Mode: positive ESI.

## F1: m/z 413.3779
149.097; 100% <C10H13O+>
150.104; 14%
123.120; 12%
95.086; 10% <C7H11+>
331.217; 8%
148.121; 6%
81.073; 5%
-> Ion C29H49O+, likely [M+H]+ of C29H48O; structure open. Retention 8.3 min.
Possible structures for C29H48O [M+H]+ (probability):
  CC(C)=CCCC(C)CCCC(C)CCCC1(C)CCc2c(C)cc(C)c(C)c2O1 (in silico): 0.10
  not listed: 0.90

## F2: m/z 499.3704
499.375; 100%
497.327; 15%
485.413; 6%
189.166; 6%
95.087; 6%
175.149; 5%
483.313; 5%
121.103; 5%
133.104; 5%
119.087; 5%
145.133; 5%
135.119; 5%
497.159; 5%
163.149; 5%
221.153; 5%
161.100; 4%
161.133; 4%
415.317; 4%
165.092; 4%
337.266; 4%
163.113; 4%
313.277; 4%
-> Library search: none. No confident formula. Small ions: 135.119 C10H15+, 121.103 C9H13+, 119.087 C9H11+, 95.087 C7H11+. Retention 6.3 min.

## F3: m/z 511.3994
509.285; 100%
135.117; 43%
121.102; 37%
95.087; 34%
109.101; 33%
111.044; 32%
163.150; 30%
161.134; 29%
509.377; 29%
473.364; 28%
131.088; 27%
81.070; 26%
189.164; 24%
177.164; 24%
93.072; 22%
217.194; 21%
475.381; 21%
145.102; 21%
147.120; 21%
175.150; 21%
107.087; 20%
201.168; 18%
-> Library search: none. No confident formula. Precursor loses 2 H2O to 475.381. Small ions: 163.150 C12H19+, 107.087 C8H11+, 95.087 C7H11+. Retention 7.8 min.

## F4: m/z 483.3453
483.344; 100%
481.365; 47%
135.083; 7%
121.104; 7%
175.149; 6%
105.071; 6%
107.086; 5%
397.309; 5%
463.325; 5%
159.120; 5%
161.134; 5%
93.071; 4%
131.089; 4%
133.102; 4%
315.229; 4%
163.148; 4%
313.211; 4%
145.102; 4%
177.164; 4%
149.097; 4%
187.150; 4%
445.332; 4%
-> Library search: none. No confident formula. Small ions: 161.134 C12H17+, 121.104 C9H13+, 93.071 C7H9+. Retention 7.0 min.

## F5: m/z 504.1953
448.132; 100% <C27H20FNNaO3+ loss of C4H8>
430.123; 76% <C27H18FNNaO2+ loss of C4H10O>
501.354; 64%
344.050; 62%
501.323; 35%
362.061; 34%
450.131; 29%
432.120; 24%
449.136; 22%
431.125; 22%
502.356; 20%
502.322; 17%
346.047; 16%
345.053; 10%
363.062; 9%
364.059; 8%
451.138; 6%
433.121; 5%
485.323; 4%
109.104; 3%
107.087; 3%
161.134; 3%
-> Tentative composition C31H28FNNaO3+. This ion alone may not settle the call. Retention 6.4 min.

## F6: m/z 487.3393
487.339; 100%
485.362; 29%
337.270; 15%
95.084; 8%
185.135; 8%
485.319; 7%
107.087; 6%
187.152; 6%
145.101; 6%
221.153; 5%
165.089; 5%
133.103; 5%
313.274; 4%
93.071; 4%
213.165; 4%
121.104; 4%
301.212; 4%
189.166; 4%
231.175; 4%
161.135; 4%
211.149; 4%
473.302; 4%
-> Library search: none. No confident formula. Small ions: 133.103 C10H13+, 107.087 C8H11+, 93.071 C7H9+. Retention 6.5 min.

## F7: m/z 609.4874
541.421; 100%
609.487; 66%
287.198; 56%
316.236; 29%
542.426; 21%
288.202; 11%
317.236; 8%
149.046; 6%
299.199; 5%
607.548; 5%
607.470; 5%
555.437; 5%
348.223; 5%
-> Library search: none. Candidate ion formulas, none certain: C32H69N2O6S+ (score 0.14, explains 91%). Retention 11.1 min.

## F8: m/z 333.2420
149.097; 100% <C10H13O+>
150.101; 20%
95.087; 12% <C7H11+>
161.135; 7% <C12H17+>
123.117; 5% <C9H15+>
-> Tentative composition C21H33O3+. Retention 7.4 min.

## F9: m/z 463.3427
165.092; 100% <C10H13O2+>
135.081; 24% <C9H11O+>
151.075; 21% <C9H11O2+>
145.102; 19% <C11H13+>
133.103; 16% <C10H13+>
147.119; 16% <C11H15+>
191.106; 14%
166.096; 13%
163.150; 13% <C12H19+>
205.160; 13% <C14H21O+>
175.149; 13% <C13H19+>
199.149; 13% <C15H19+>
149.097; 12% <C10H13O+>
123.117; 12% <C9H15+>
173.134; 12% <C13H17+>
135.117; 12% <C10H15+>
161.130; 12%
313.216; 12%
105.072; 12% <C8H9+>
109.103; 12% <C8H13+>
93.071; 11% <C7H9+>
149.134; 11% <C11H17+>
-> Tentative composition C28H47O5+. This ion alone may not settle the call. Retention 6.5 min.

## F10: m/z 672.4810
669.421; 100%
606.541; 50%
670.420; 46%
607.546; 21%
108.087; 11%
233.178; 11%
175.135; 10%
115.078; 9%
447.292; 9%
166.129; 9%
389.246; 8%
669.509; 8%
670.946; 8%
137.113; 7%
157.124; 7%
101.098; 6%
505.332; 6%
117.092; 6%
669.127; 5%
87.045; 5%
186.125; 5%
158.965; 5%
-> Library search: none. No confident formula. Small ions: 115.078 C6H11O2+, 87.045 C4H7O2+. Retention 10.7 min.

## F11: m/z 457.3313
165.092; 100% <C10H13O2+>
155.011; 45%
147.118; 24% <C11H15+>
98.986; 22%
107.086; 22% <C8H11+>
166.096; 18%
135.118; 16% <C10H15+>
121.102; 16% <C9H13+>
201.169; 14%
205.124; 13% <C13H17O2+>
145.104; 13% <C11H13+>
109.102; 12% <C8H13+>
133.102; 12% <C10H13+>
163.149; 12% <C12H19+>
161.133; 12% <C12H17+>
313.272; 12%
119.087; 11% <C9H11+>
93.071; 11% <C7H9+>
149.099; 11% <C10H13O+>
189.165; 10% <C14H21+>
185.133; 10% <C14H17+>
173.132; 10%
-> Ion C29H45O4+, likely [M+H]+ of C29H44O4; structure open. This scan alone may not settle the call. Retention 6.4 min.
Possible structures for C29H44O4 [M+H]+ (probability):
  CC(=CCCC(C)=CCCC1(C)CCc2c(C)c(O)c(C)c(C)c2O1)CCC=C(CO)CO: 0.13
  CC(=CCCC1(C)CCc2c(C)c(O)c(C)c(C)c2O1)CCC=C(C)CCCC(C)C(=O)O (in silico): 0.04
  not listed: 0.83

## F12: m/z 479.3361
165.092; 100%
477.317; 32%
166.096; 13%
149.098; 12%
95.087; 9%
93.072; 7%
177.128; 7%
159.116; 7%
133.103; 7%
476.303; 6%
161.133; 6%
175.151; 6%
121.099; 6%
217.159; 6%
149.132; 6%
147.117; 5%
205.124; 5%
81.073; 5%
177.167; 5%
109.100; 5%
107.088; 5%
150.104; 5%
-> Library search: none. No confident formula. Small ions: 133.103 C10H13+, 95.087 C7H11+. Retention 6.5 min.

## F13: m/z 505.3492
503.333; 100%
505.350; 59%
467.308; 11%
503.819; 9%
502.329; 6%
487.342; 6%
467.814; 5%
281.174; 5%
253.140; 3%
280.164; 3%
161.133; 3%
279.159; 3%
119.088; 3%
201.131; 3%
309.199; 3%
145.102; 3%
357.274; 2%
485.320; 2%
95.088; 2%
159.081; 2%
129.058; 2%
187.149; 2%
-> Tentative composition C28H50NaO6+. This scan alone may not settle the call. Retention 7.1 min.

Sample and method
Organism: Homo sapiens
Instrument: maXis
Study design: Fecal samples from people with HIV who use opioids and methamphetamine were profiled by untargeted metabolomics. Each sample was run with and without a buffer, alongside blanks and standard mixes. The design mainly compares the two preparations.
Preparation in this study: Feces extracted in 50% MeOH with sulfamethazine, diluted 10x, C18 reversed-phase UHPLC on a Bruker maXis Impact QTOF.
Method: C18 RP-UHPLC, Bruker maXis Impact
Extract: 50% methanol
Clinical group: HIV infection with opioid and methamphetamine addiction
Treatment: with buffer
Material: feces
Project: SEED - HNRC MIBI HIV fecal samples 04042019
